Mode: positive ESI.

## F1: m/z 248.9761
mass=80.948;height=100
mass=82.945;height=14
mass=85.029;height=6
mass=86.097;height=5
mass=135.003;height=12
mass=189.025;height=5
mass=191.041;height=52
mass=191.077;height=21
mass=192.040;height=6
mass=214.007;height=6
Not annotated. Elutes at 21 s.

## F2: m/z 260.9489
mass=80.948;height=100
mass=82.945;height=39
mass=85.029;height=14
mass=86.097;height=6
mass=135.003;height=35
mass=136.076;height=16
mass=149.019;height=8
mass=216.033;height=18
Unknown. Elutes at 21 s.

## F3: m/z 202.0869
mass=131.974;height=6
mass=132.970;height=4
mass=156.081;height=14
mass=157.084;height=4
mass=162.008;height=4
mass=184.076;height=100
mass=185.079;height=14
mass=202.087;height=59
Mass differences fit H2O to 184.076, CH2O2 to 156.081. Ranked ion formulas (unconfirmed): C12H12NO2+ (46% of fragment height). Top candidate: [M+H]+ of C12H11NO2. Under C12H12NO2+: fragments: 184.076 C12H10NO+, 156.081 C11H10N+. Elutes at 54 s.

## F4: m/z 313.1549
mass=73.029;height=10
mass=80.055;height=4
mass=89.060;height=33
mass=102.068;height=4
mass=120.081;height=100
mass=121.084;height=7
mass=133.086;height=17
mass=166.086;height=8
[M+H]+ of C18H20N2O3; probably Phe-Phe, NC(Cc1ccccc1)C(=O)NC(Cc1ccccc1)C(=O)O or a near isomer. Estimated probability 0.90. Elutes at 165 s.
Annotated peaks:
  73.029 = C3H5O2+
  120.081 = C8H10N+ (loss of C10H11NO3)
  166.086 = C9H12NO2+ (loss of C9H9NO)
Possible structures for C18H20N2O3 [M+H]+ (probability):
  Phe-Phe, NC(Cc1ccccc1)C(=O)NC(Cc1ccccc1)C(=O)O: 90%
  something else: 10%

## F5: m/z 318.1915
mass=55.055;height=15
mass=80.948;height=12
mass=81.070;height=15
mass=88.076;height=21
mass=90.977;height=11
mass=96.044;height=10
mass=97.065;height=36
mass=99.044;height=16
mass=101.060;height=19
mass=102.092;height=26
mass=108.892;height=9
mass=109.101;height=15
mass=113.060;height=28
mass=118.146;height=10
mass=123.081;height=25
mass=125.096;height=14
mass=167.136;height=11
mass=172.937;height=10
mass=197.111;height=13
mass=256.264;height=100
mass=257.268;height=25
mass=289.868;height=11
Tentative composition C15H28NO6+. A better scan would help confirm this. Estimated probability 0.87. Elutes at 254 s.
Annotated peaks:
  55.055 = C4H7+
  81.070 = C6H9+
  97.065 = C6H9O+
  99.044 = C5H7O2+
  101.060 = C5H9O2+
  109.101 = C8H13+
  113.060 = C6H9O2+
  123.081 = C8H11O+ (loss of C7H17NO5)
  125.096 = C8H13O+ (loss of C7H15NO5)

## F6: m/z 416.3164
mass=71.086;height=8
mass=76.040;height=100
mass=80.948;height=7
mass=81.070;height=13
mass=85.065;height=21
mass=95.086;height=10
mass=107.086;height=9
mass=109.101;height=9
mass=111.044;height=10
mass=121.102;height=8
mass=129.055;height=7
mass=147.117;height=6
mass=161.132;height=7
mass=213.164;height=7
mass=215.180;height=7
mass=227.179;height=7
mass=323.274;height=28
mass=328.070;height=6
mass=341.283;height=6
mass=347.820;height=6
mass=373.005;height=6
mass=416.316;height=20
[M+H-H2O]+ of C26H43NO4; probably Glycolithocholic acid, CC(CCC(=O)NCC(=O)O)C1CCC2C3CCC4CC(O)CCC4(C)C3CCC12C or a near isomer. Likely class: Steroids and steroid derivatives. Estimated probability 0.87. Elutes at 255 s.
Annotated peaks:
  71.086 = C5H11+
  76.040 = C2H6NO2+
  81.070 = C6H9+
  85.065 = C5H9O+
  95.086 = C7H11+
  107.086 = C8H11+
  109.101 = C8H13+
  111.044 = C6H7O2+
  121.102 = C9H13+
  129.055 = C6H9O3+
  147.117 = C11H15+
  161.132 = C12H17+
  213.164 = C16H21+
  215.180 = C16H23+
  227.179 = C17H23+ (loss of C9H19NO3)
  323.274 = C24H35+ (loss of C2H7NO3)
  416.316 = C26H42NO3+ (precursor)
Possible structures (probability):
  Glycolithocholic acid, CC(CCC(=O)NCC(=O)O)C1CCC2C3CCC4CC(O)CCC4(C)C3CCC12C as [M+H-H2O]+: 48%
  CC(CCC(=O)NCC(=O)O)C1CCC2C3CCC4CC=CCC4(C)C3CCC12C as [M+H]+ (in silico): 3%
  something else: 49%

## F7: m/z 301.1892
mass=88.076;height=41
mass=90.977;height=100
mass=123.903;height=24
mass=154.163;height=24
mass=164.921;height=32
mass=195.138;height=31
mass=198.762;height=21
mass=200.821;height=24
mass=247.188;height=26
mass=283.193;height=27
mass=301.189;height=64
Ion formula C16H26N2NaO2+; adduct and structure open. This ion alone may not settle the call. Some main peaks are unassigned, so the spectrum may be mixed. Elutes at 311 s.

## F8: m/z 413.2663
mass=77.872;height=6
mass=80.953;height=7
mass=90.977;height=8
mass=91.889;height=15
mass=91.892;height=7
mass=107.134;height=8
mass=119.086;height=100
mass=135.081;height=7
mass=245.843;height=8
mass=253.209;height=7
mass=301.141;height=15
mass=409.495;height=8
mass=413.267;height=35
Tentative composition C24H38NaO4+. A better scan would help confirm this. Estimated probability 0.80. Elutes at 449 s.
Annotated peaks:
  119.086 = C9H11+
  135.081 = C9H11O+
  301.141 = C16H22NaO4+ (loss of C8H16)
  413.267 = C24H38NaO4+ (precursor)
Possible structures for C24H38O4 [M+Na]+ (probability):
  Dioctyl Phthalate, CCCCCCCCOC(=O)c1ccccc1C(=O)OCCCCCCCC: 21%
  Diisooctyl phthalate, CC(C)CCCCCOC(=O)c1ccccc1C(=O)OCCCCCC(C)C: 3%
  something else: 76%

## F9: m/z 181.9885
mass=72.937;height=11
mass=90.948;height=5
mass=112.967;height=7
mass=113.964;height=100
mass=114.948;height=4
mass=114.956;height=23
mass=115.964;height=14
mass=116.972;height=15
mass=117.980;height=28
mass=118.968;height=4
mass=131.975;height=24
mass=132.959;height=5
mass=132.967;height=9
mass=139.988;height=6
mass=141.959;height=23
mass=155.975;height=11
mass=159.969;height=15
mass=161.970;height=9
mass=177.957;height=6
Likely inorganic or metal-containing ion. Estimated probability 0.80. Elutes at 497 s.

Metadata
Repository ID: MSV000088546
